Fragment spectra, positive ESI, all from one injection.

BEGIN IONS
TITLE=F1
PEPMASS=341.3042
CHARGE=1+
95.085 13 C7H11+
97.101 6 C7H13+
103.075 2 C5H11O2+
109.101 9 C8H13+
111.117 3 C8H15+
117.091 1 C6H13O2+
123.117 5 C9H15+
128.953 4
135.117 1 C10H15+
137.132 2 C10H17+
151.148 1 C11H19+
159.137 1 C9H19O2+
173.153 1 C10H21O2+
187.169 1 C11H23O2+
201.184 1 C12H25O2+
215.200 1 C13H27O2+
229.217 1 C14H29O2+
234.920 1
249.257 1 C18H33+ (C3H8O3 lost)
267.268 3 C18H35O+ (C3H6O2 lost)
285.279 12 C18H37O2+ (C3H4O lost)
341.305 100 C21H41O3+ precursor
END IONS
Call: Probably MG 18:0, C21H42O4, as [M+H-H2O]+. Confidence 0.82. RT = 11.8 min

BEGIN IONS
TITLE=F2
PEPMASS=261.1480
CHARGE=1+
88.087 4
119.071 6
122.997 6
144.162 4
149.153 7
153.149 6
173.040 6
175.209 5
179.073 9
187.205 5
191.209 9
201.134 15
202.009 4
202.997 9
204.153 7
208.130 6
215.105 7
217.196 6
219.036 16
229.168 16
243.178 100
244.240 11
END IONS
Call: Ion formula C16H21O3+; adduct and structure open. This scan alone may not settle the call. Some main peaks are unassigned, so the spectrum may be mixed. RT = 11.9 min

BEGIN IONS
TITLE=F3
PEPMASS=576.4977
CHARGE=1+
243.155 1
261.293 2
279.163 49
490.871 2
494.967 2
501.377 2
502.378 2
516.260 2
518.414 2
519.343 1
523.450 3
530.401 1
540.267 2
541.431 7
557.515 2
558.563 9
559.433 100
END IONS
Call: Best ion formula, uncertain: C36H66NO4+. This scan alone may not settle the call. Some main peaks are unassigned, so the spectrum may be mixed. RT = 11.9 min

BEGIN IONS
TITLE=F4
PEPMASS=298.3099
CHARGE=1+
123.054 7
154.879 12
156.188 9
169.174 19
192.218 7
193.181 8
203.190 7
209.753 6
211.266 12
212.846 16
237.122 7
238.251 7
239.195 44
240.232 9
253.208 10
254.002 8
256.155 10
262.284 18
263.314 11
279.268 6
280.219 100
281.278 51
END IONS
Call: Best ion formula, uncertain: C19H40NO+. Some main peaks are unassigned, so the spectrum may be mixed. RT = 11.9 min

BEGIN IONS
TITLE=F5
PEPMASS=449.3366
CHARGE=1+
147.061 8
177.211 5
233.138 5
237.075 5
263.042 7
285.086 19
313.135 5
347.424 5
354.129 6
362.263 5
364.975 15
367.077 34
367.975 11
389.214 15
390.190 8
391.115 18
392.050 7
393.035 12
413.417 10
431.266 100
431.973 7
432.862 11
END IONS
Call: Best ion formula, uncertain: C26H45N2O4+. This scan alone may not settle the call. Some main peaks are unassigned, so the spectrum may be mixed. RT = 12.0 min

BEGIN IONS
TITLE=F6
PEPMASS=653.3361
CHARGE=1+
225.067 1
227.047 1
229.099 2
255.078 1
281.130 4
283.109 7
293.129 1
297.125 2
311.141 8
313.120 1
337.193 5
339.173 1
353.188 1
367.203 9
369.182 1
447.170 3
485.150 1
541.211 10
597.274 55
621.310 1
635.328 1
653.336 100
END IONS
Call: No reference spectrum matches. Tentative formulas, best first: C34H55O8P2+ (score 0.37, explains 100%). Losses from the precursor: C4H8 to 597.274. RT = 12.1 min

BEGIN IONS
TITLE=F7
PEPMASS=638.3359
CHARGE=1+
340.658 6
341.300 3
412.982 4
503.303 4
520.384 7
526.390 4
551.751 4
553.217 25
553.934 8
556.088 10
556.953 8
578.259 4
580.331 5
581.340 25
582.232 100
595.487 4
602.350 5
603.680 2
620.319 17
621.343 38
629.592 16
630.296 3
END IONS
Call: Best ion formula, uncertain: C33H54NO7P2+. Another ion of the same compound would help confirm this. Some main peaks are unassigned, so the spectrum may be mixed. RT = 12.4 min

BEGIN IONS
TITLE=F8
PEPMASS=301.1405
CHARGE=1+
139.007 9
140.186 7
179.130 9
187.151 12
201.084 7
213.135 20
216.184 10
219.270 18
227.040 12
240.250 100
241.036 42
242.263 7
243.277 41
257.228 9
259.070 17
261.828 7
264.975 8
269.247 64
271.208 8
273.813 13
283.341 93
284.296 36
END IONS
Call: Best ion formula, uncertain: C16H22NaO4+. This scan alone may not settle the call. Some main peaks are unassigned, so the spectrum may be mixed. RT = 12.5 min

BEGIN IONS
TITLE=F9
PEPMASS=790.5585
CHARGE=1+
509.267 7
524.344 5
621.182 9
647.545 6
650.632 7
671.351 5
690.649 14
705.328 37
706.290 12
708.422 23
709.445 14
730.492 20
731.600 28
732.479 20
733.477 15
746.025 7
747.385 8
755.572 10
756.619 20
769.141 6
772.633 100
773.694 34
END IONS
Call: Best ion formula, uncertain: C42H81NO10P+. This scan alone may not settle the call. Some main peaks are unassigned, so the spectrum may be mixed. RT = 12.7 min

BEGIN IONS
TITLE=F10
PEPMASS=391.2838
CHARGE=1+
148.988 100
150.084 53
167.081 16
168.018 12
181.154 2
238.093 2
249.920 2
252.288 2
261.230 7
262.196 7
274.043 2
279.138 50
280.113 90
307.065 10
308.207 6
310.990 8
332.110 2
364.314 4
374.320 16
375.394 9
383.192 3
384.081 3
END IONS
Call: Best ion formula, uncertain: C24H39O4+. This scan alone may not settle the call. Some main peaks are unassigned, so the spectrum may be mixed. RT = 12.8 min

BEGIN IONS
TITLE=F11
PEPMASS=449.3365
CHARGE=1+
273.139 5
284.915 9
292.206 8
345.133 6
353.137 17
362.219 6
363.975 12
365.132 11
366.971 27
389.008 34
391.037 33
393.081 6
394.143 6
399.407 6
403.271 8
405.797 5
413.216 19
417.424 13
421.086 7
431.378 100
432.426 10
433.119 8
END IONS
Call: Best ion formula, uncertain: C26H45N2O4+. This scan alone may not settle the call. Some main peaks are unassigned, so the spectrum may be mixed. RT = 12.8 min

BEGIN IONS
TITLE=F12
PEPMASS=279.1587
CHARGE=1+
95.085 2
109.101 2
124.944 2
137.132 2
143.156 1
149.023 100 C8H5O3+
152.871 2
203.125 1
220.972 2
262.180 3
262.227 2
END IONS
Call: Ion C16H23O4+, likely [M+H]+ of C16H22O4; structure open. Confidence 0.95. RT = 12.8 min.
Ranked candidates for C16H22O4 [M+H]+: Dibutyl phthalate, CCCCOC(=O)c1ccccc1C(=O)OCCCC, p=30%; Diisobutyl phthalate, CC(C)COC(=O)c1ccccc1C(=O)OCC(C)C, p=11%; MEHP, CCCCC(CC)COC(=O)c1ccccc1C(=O)O, p=8%; Octyl hydrogen phthalate, CCCCCCCCOC(=O)c1ccccc1C(=O)O, p=5%; none of these, p=46%

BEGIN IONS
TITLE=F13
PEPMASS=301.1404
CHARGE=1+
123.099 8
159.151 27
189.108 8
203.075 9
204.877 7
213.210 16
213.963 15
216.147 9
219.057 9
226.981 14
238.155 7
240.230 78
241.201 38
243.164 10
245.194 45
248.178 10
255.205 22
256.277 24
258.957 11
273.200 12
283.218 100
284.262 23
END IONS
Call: Best ion formula, uncertain: C16H22NaO4+. Some main peaks are unassigned, so the spectrum may be mixed. RT = 12.9 min

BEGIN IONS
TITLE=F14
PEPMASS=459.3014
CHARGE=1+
128.954 2
235.052 3
291.115 31 C16H20O3P+
339.323 1
347.177 100 C20H28O3P+
403.240 11 C24H36O3P+ (C4H8 lost)
END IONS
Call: Best ion formula, uncertain: C28H44O3P+. Class: Benzene and substituted derivatives. Confidence 0.78. RT = 13.1 min.
Ranked candidates for C28H43O3P [M+H]+: bis(2,4-ditert-butylphenyl) hydrogen phosphite, CC(C)(C)c1ccc(OP(O)Oc2ccc(C(C)(C)C)cc2C(C)(C)C)c(C(C)(C)C)c1, p=45%; none of these, p=55%

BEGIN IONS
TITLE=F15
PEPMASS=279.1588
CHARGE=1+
90.128 2
95.086 2
149.023 100 C8H5O3+
190.772 2
220.970 4
262.180 2
276.005 2
END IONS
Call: Ion C16H23O4+, likely [M+H]+ of C16H22O4; structure open. Class: Benzene and substituted derivatives. Confidence 0.97. RT = 13.2 min.
Ranked candidates for C16H22O4 [M+H]+: Dibutyl phthalate, CCCCOC(=O)c1ccccc1C(=O)OCCCC, p=30%; Diisobutyl phthalate, CC(C)COC(=O)c1ccccc1C(=O)OCC(C)C, p=11%; MEHP, CCCCC(CC)COC(=O)c1ccccc1C(=O)O, p=7%; Octyl hydrogen phthalate, CCCCCCCCOC(=O)c1ccccc1C(=O)O, p=5%; none of these, p=47%

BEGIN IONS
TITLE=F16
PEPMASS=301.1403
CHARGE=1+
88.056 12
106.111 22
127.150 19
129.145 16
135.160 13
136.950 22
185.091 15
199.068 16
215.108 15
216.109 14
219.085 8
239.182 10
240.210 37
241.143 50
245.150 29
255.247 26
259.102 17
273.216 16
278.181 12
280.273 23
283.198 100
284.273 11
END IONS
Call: Best ion formula, uncertain: C16H22NaO4+. Some main peaks are unassigned, so the spectrum may be mixed. RT = 13.3 min

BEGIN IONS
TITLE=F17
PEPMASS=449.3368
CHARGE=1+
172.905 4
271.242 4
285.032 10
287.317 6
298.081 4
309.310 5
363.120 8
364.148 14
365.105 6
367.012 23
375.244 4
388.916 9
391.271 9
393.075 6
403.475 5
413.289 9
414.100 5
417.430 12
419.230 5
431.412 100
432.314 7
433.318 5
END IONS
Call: Best ion formula, uncertain: C26H45N2O4+. This scan alone may not settle the call. Some main peaks are unassigned, so the spectrum may be mixed. RT = 13.3 min

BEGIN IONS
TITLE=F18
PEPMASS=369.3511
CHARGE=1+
95.085 4 C7H11+
109.101 6 C8H13+
123.117 4 C9H15+
128.954 15
135.117 11 C10H15+
147.117 13 C11H15+
149.132 6 C11H17+
161.133 14 C12H17+
163.148 4 C12H19+
175.148 6 C13H19+
189.164 5 C14H21+
203.180 4 C15H23+
215.179 5 C16H23+
217.195 3 C16H25+
229.195 3 C17H25+
233.226 4 C17H29+
243.211 6 C18H27+
257.227 5 C19H29+
259.242 6 C19H31+
273.257 4 C20H33+ (C7H12 lost)
287.273 4 C21H35+ (C6H10 lost)
369.352 100 C27H45+ precursor
END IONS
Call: Tentatively Cholesterol, CC(C)CCCC(C)C1CCC2C3CC=C4CC(O)CCC4(C)C3CCC12C (C27H46O, [M+H-H2O]+). Class: Steroids and steroid derivatives. Confidence 0.61. RT = 13.3 min.
Ranked candidates for C27H46O [M+H-H2O]+: Cholesterol, CC(C)CCCC(C)C1CCC2C3CC=C4CC(O)CCC4(C)C3CCC12C, p=61%; none of these, p=39%

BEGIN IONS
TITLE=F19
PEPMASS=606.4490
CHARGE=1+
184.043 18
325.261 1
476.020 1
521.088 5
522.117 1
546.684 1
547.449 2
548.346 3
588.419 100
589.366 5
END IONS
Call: Ion formula C32H65NO7P+; adduct and structure open. This scan alone may not settle the call. RT = 13.5 min

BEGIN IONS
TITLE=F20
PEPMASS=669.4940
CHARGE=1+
146.982 13 C2H5NaO4P+
446.435 3
464.446 3
486.428 100 C30H57NNaO2+
610.420 46 C32H62NNaO6P+ (C3H9N lost)
669.496 4 C35H71N2NaO6P+ precursor
END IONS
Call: Tentatively the lipid SM 30:1;O2 (C35H71N2O6P, [M+Na]+). Confidence 0.54. RT = 13.6 min

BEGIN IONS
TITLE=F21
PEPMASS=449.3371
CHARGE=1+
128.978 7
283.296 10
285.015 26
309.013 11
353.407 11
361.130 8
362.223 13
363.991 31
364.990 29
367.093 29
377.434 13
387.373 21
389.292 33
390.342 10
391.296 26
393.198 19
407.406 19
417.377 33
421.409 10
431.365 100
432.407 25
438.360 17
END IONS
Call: Best ion formula, uncertain: C26H45N2O4+. This scan alone may not settle the call. Some main peaks are unassigned, so the spectrum may be mixed. RT = 13.7 min

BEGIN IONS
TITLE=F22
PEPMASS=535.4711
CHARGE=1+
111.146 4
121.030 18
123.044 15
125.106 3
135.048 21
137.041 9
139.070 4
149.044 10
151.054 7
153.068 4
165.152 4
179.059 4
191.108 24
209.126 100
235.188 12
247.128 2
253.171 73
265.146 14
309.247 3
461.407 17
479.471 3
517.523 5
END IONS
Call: Ion formula C34H63O4+; adduct and structure open. This scan alone may not settle the call. Some main peaks are unassigned, so the spectrum may be mixed. RT = 13.8 min

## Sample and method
Instrument: LTQ Velos ETD
Study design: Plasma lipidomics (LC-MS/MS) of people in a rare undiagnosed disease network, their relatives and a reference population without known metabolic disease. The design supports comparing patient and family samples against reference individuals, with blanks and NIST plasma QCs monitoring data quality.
Run type: pooled QC
Method: LC-MS/MS lipidomics positive mode
Data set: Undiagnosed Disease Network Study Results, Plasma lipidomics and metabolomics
